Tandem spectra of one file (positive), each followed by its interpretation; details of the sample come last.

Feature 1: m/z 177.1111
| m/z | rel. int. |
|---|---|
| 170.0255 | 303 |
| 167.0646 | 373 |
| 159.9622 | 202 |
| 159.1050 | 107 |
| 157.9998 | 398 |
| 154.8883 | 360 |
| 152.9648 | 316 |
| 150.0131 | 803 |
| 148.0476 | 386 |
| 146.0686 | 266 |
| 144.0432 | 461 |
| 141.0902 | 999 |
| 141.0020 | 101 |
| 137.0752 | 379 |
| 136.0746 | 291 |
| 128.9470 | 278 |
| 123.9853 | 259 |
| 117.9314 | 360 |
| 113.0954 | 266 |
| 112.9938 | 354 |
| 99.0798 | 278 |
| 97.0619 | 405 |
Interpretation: Tentative composition C8H17O4+. This scan alone may not settle the call. Much of the strong signal is not assigned to this ion. Retention 1.3 min.

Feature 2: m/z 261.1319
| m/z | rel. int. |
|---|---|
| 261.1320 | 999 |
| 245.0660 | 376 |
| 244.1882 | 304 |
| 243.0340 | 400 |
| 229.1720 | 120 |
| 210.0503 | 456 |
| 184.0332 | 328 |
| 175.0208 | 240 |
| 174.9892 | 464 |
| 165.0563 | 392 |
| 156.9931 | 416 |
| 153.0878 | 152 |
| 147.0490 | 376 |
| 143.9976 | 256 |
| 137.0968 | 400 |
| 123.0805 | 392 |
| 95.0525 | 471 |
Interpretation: Tentative composition C10H22NaO6+. This ion alone may not settle the call. Much of the strong signal is not assigned to this ion. Retention 1.9 min.

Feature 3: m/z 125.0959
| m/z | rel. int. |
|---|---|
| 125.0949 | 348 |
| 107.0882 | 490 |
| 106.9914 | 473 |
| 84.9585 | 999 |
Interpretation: Tentative composition C8H13O+. This scan alone may not settle the call. Retention 1.5 min.

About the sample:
Organism or sample type: Homo sapiens
Mass spectrometer: maXis
Study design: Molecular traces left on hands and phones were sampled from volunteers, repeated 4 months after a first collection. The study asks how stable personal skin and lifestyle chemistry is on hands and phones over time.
Material: phone surface swab
Time: 4 months after first collection (Time2)
Method: maXis Impact, ESI positive
Extract: ethanol-water (1:1)
Study: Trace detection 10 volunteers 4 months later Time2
